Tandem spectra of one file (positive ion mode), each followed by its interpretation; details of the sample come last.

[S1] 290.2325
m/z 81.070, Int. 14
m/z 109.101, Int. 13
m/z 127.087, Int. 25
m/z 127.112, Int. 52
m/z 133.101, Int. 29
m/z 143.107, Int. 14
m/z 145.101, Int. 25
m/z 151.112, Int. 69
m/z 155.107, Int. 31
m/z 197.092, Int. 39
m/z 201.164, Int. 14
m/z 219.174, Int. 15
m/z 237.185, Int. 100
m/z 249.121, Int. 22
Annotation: Ion C15H32NO4+, likely [M+NH4]+ of C15H28O4; structure open. (p = 0.90). Retention time: 251 s.

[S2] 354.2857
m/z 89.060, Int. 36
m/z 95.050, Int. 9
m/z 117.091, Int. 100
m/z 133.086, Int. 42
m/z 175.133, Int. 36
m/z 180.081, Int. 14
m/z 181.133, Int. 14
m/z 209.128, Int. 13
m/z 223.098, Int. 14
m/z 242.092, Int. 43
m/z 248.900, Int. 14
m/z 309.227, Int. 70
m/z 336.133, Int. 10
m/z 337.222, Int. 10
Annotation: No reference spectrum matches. No confident formula. Losses from the precursor: C2H7N to 309.227. Low-mass fragments fit 133.086 C6H13O3+, 117.091 C6H13O2+, 95.050 C6H7O+, 89.060 C4H9O2+. Commonly read as 133.086 (polyethylene glycol unit), 89.060 (polyethylene glycol unit), though other structures fit. Retention time: 252 s.

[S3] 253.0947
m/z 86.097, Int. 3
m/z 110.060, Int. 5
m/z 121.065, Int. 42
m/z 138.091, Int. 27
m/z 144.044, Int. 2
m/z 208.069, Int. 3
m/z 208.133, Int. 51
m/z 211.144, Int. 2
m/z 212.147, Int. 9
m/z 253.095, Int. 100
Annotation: Composition C13H14N2NaO2+; not identified further. Likely class: Indoles and derivatives. Another ion of the same compound would help confirm this. (p = 0.98). Retention time: 254 s.

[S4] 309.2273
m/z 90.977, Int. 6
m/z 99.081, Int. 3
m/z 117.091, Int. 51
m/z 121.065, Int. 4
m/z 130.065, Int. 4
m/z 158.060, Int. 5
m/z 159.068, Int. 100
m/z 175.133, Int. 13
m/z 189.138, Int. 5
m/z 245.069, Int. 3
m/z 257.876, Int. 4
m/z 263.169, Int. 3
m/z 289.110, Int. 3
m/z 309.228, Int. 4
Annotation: Ion C15H33O6+, likely [M+H]+ of C15H32O6; structure open. Retention time: 254 s.

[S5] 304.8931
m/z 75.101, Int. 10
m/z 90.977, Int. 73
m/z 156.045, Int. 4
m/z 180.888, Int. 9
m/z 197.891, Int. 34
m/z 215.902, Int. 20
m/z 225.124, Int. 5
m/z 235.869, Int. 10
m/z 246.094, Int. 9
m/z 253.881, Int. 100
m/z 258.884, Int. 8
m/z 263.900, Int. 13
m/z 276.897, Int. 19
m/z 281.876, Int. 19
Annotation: Likely inorganic or metal-containing ion. (p = 0.80). Retention time: 257 s.

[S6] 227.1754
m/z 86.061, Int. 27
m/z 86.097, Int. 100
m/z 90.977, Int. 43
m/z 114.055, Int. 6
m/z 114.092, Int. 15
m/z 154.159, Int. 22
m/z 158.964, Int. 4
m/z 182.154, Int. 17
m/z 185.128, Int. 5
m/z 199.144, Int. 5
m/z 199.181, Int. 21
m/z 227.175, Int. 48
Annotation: Ion C12H23N2O2+, likely [M+H]+ of C12H22N2O2; structure open. Likely class: Carboxylic acids and derivatives. (p = 0.76). Retention time: 258 s.
Candidates for C12H22N2O2 [M+H]+, with the chance of each: Cyclo(L-leucyl-leucyl), CC(C)CC1NC(=O)C(CC(C)C)NC1=O, p=0.44; Cyclo-(Leu-Ile), CCC(C)C1N=C(O)C(CC(C)C)N=C1O, p=0.10; cyclo(L-isoleucyl-isoleucyl), CCC(C)C1NC(=O)C(C(C)CC)NC1=O, p=0.06; something else, p=0.40

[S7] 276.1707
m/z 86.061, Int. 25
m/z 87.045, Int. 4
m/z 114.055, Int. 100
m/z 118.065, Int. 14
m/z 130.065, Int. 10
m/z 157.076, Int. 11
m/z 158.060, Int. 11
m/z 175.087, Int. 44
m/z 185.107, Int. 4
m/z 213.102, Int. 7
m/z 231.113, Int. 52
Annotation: Tentative composition C15H22N3O2+. (p = 0.51). Retention time: 260 s.

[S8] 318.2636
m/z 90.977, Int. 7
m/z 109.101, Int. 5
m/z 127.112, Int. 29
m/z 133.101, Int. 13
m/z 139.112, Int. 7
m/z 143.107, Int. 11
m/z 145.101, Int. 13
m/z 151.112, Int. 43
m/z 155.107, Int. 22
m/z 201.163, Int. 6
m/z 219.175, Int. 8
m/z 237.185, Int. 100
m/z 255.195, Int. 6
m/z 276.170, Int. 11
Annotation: Ion C17H36NO4+, likely [M+NH4]+ of C17H32O4; structure open. (p = 0.84). Retention time: 261 s.

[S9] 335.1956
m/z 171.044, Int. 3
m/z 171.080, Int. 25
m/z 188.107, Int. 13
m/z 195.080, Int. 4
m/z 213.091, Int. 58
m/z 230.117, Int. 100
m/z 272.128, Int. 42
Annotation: Tentative composition C18H27N2O4+. (p = 0.51). Retention time: 265 s.

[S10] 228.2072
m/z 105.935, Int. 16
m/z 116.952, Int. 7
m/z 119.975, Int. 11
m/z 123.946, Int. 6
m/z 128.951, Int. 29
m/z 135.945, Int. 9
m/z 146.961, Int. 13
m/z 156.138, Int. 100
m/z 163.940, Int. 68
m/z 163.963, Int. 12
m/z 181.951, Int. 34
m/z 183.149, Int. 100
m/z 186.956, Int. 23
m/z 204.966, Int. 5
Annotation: Likely inorganic or metal-containing ion. (p = 0.80). Retention time: 270 s.

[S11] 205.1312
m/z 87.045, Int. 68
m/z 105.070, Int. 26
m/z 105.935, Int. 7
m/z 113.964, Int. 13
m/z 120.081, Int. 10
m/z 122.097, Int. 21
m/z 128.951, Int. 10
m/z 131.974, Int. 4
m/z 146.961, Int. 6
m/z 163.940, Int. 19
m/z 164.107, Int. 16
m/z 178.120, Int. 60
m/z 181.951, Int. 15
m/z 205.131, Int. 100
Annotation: Likely inorganic or metal-containing ion. A better scan would help confirm this. (p = 0.78). Retention time: 270 s.

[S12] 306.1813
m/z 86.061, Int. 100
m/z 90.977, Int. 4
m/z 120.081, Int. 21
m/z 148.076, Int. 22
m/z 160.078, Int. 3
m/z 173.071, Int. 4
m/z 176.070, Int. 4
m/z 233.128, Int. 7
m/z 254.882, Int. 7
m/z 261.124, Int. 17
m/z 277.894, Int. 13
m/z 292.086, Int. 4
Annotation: Ion C16H24N3O3+, likely [M+H]+ of C16H23N3O3; structure open. (p = 0.86). Retention time: 272 s.

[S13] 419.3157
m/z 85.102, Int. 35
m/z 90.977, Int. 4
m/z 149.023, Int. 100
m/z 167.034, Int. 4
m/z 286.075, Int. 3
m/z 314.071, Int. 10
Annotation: Ion C26H43O4+, likely [M+H]+ of C26H42O4; structure open. Likely class: Benzene and substituted derivatives. (p = 0.97). Retention time: 273 s.
Candidates for C26H42O4 [M+H]+, with the chance of each: Diisononyl phthalate, CC(C)CCCCCCOC(=O)c1ccccc1C(=O)OCCCCCCC(C)C, p=0.30; Bis(3,5,5-trimethylhexyl) phthalate, CC(CCOC(=O)c1ccccc1C(=O)OCCC(C)CC(C)(C)C)CC(C)(C)C, p=0.06; Dinonyl phthalate, CCCCCCCCCOC(=O)c1ccccc1C(=O)OCCCCCCCCC, p=0.05; something else, p=0.59

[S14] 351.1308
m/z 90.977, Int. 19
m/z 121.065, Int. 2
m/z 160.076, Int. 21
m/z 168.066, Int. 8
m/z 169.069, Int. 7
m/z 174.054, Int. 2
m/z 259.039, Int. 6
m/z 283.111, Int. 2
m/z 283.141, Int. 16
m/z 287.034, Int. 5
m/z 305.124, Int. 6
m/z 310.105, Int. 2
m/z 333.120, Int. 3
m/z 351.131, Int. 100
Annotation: Tentative composition C18H20N2NaO4+. Another ion of the same compound would help confirm this. (p = 0.65). Retention time: 273 s.

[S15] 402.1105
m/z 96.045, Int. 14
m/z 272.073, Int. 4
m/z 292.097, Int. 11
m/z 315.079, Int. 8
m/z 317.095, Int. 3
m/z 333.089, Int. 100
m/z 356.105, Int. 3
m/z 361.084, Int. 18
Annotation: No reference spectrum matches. Ranked ion formulas (unconfirmed): C19H20N3O5S+, score 0.44; C21H21ClNO5+, score 0.27. Low-mass fragments fit 96.045 C5H6NO+. Retention time: 273 s.

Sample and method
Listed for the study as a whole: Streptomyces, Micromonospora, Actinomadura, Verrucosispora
Instrument: Q Exactive
Run details: time: 7 days; extract: ethyl acetate; strain: PTE-027; material: bacterial culture crude extract; medium: medium A1; method: Q Exactive, C18, positive mode
Data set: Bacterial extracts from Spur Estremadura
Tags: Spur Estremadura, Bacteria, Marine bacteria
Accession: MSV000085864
